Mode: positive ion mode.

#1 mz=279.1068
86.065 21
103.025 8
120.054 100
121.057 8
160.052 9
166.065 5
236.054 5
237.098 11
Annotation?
Ion formula probably C10H16N4NaO4+. Estimated probability 0.58. Retention time: 2.6 min.
Peak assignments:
  237.098 C10H13N4O3+ (H3NaO lost)
  120.054 C4H7N3Na+

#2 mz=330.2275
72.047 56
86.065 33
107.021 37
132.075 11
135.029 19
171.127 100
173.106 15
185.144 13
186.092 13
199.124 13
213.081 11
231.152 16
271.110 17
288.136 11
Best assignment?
Ion formula probably C17H32NO5+. This scan alone may not settle the call. Much of the strong signal is not assigned to this ion. Retention time: 2.7 min.

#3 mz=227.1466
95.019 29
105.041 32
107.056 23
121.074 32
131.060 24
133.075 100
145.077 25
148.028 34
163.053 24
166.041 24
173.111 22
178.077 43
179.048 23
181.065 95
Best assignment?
No formula scored well. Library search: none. Retention time: 2.9 min.

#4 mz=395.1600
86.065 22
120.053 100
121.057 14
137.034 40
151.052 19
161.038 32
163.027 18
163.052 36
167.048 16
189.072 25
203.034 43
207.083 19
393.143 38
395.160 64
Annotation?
No formula scored well. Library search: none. Retention time: 3.0 min.

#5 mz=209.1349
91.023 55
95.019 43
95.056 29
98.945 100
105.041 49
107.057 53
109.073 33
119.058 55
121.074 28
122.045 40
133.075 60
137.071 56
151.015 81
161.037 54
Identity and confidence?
No formula scored well. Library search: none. Retention time: 3.0 min.

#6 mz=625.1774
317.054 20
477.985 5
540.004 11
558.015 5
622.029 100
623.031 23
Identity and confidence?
Ion formula C28H33O16+; adduct and structure open. Much of the strong signal is not assigned to this ion. Retention time: 3.0 min.

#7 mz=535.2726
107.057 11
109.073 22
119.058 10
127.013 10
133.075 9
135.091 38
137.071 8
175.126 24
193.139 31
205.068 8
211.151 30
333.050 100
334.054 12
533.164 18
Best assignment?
Fragments with one fitting formula: 135.091 C8H11N2+, 133.075 C8H9N2+. No formula scored well. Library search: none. Retention time: 3.1 min.

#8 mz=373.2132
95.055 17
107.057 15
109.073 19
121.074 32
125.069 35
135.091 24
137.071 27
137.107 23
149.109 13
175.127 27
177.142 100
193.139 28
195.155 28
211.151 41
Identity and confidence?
Fragments with one fitting formula: 137.107 C8H13N2+, 135.091 C8H11N2+. No formula scored well. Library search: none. Retention time: 3.2 min.

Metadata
Species: Bolbitius titubans
Instrument: impact HD
Study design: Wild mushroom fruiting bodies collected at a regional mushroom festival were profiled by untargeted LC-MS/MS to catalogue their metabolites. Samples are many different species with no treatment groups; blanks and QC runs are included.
Material: mushroom fruiting body tissue
Setting: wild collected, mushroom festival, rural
Extract: methanol
Dataset: Mount Pisgah Mushrooms 2019 Samples
